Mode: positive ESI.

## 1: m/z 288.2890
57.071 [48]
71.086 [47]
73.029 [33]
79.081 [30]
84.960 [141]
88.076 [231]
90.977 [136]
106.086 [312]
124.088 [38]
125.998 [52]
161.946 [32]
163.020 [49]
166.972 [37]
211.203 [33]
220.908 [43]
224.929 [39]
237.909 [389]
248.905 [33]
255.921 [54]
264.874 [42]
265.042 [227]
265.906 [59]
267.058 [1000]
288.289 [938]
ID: Ion formula probably C17H38NO2+. Much of the strong signal is not assigned to this ion. Retention 4.3 min.

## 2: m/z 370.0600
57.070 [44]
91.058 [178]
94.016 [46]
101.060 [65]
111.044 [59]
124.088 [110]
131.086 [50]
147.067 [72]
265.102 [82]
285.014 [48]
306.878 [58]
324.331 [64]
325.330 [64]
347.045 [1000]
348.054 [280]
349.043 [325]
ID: Unknown. Retention 4.4 min.

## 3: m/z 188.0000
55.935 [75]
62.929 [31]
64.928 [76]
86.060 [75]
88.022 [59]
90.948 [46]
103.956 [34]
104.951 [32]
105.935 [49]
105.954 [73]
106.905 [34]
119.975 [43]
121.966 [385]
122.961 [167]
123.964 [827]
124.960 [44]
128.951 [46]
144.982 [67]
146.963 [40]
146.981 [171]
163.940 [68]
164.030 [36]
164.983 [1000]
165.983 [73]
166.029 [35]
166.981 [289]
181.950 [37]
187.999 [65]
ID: Reads as inorganic or metal-containing ion. Confidence 0.80. Retention 4.5 min.

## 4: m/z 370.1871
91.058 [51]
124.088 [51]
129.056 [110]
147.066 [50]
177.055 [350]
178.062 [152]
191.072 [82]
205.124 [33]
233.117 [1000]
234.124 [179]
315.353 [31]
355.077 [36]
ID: Not annotated. Retention 4.5 min.

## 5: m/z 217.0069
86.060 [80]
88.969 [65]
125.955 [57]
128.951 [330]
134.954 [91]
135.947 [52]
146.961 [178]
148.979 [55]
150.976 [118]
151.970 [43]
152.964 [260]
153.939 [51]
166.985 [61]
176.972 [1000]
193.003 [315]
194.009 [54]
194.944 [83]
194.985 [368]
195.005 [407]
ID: Reads as inorganic or metal-containing ion. Confidence 0.80. Retention 4.5 min.

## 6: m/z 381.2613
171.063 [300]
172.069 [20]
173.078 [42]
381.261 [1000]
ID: Ion formula probably C20H38NaO5+. Confidence 0.67. Retention 4.8 min.

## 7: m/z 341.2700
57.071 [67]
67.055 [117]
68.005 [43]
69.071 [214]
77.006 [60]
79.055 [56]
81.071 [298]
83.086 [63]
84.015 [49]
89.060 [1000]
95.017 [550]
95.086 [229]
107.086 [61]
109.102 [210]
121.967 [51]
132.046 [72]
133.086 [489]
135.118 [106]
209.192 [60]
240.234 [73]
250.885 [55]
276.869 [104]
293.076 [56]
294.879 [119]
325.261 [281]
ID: Composition C20H37O4+; not identified further. This scan alone may not settle the call. Confidence 0.91. Retention 4.8 min.

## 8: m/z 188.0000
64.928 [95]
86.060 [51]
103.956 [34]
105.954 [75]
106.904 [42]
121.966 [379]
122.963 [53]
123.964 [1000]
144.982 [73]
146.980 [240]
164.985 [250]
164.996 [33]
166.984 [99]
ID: Reads as inorganic or metal-containing ion. Confidence 0.80. Retention 5.0 min.

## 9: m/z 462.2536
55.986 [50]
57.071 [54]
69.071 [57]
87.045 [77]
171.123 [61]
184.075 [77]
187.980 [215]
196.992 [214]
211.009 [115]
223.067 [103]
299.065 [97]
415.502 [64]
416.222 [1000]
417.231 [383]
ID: Mass differences fit CH3NO to 417.231. Retention 5.0 min.

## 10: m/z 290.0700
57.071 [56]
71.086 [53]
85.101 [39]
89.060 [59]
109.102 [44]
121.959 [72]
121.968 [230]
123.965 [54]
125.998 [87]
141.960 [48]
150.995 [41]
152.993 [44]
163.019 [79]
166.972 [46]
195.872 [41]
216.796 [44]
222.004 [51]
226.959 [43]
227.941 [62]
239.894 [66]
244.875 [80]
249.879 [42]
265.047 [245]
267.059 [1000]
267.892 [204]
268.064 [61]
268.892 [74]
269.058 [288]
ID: Unassigned. Retention 5.0 min.

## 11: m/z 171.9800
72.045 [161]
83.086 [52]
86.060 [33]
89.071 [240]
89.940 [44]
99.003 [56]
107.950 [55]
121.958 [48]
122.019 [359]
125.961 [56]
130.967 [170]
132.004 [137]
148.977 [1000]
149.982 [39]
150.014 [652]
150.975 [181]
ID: Reads as inorganic or metal-containing ion. Confidence 0.80. Retention 5.1 min.

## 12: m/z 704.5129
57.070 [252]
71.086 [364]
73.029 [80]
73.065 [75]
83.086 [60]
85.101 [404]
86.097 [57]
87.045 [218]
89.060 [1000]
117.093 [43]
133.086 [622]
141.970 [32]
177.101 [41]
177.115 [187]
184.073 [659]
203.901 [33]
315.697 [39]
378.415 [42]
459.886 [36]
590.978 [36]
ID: Unassigned. Retention 5.1 min.

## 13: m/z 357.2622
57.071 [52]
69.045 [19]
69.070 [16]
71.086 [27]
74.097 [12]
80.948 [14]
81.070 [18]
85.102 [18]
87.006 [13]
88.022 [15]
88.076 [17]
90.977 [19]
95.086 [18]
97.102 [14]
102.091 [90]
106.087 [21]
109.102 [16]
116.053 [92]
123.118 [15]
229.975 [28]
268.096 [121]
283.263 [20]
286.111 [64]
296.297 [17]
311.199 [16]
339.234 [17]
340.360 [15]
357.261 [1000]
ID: Mass differences fit C2H2O3 to 283.263. Retention 5.1 min.

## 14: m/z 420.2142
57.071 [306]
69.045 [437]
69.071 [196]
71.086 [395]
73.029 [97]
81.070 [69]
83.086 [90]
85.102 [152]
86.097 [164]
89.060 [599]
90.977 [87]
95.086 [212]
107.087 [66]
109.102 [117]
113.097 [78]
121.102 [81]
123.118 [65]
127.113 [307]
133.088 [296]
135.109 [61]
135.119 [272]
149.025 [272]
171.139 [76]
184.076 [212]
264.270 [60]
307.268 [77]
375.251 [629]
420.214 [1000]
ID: No confident match or formula. Retention 5.6 min.

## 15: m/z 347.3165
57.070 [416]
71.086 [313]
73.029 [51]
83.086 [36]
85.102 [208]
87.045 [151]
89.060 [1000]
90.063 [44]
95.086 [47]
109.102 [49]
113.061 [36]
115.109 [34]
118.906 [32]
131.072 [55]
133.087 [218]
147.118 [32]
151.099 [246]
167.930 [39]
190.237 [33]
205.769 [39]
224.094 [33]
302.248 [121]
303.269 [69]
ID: Tentatively 2-[2-(2-tetradecoxyethoxy)ethoxy]ethanol, CCCCCCCCCCCCCCOCCOCCOCCO or a related isomer (C20H42O4, [M+H]+). Class: Organooxygen compounds. Confidence 0.69. Retention 5.7 min.
Candidates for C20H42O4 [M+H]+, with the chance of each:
  2-[2-(2-tetradecoxyethoxy)ethoxy]ethanol, CCCCCCCCCCCCCCOCCOCCOCCO, p=69%
  something else, p=31%

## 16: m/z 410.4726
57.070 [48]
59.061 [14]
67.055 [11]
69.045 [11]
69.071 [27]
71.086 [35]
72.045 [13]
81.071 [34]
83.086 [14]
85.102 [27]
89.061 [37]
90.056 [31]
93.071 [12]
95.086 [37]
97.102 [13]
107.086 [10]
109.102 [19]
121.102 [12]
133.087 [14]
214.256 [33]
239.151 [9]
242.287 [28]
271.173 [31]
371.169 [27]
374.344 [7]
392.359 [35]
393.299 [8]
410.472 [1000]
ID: Composition C28H60N+; not identified further. This scan alone may not settle the call. Retention 5.7 min.

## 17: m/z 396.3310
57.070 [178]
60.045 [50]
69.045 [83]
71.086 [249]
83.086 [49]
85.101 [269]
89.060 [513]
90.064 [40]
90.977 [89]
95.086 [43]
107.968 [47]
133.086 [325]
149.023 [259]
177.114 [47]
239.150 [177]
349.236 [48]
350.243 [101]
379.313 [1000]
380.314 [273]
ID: Ion C20H46NO6+, likely [M+NH4]+ of C20H42O6; structure open. Class: Organooxygen compounds. Confidence 0.93. Retention 5.7 min.
Candidates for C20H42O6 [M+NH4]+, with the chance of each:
  2-[2-[2-[2-(2-decoxyethoxy)ethoxy]ethoxy]ethoxy]ethanol, CCCCCCCCCCOCCOCCOCCOCCOCCO, p=25%
  CCCCCCC(C)CCOCCOCCOCCOCCOCCO, p=7%
  CCC(C)CCCCCCOCCOCCOCCOCCOCCO, p=6%
  CC(C)CCCC(C)CCOCCOCCOCCOCCOCCO, p=5%
  CC(C)CCCCCCCOCCOCCOCCOCCOCCO, p=3%
  something else, p=54%

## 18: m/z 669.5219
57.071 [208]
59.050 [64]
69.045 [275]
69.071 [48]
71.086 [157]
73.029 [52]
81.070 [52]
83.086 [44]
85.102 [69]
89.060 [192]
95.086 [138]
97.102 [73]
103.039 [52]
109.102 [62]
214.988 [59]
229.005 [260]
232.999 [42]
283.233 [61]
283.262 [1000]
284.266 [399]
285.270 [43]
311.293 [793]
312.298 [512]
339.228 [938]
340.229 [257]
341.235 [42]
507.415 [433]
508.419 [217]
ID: Unknown. Retention 5.7 min.

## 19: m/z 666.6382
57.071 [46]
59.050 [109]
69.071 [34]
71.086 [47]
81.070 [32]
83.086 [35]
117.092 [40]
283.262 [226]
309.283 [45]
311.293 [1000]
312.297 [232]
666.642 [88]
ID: Fragment formulas: 311.293 C20H39O2+, 283.262 C18H35O2+, 71.086 C5H11+, 59.050 C3H7O+, 57.071 C4H9+. Ion formula probably C42H84NO4+. Confidence 0.64. Retention 5.8 min.
Candidates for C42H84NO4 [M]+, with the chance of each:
  dimethylbis[2-(octadecanoyloxy)ethyl]azanium, CCCCCCCCCCCCCCCCCC(=O)OCC[N+](C)(C)CCOC(=O)CCCCCCCCCCCCCCCCC, p=30%
  something else, p=70%

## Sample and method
Instrument: Q Exactive
Preparation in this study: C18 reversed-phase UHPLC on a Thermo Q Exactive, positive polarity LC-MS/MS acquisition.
Method: C18 RP-UHPLC, positive mode, Q Exactive
Run type: standard
Study: ONR HumanStudy
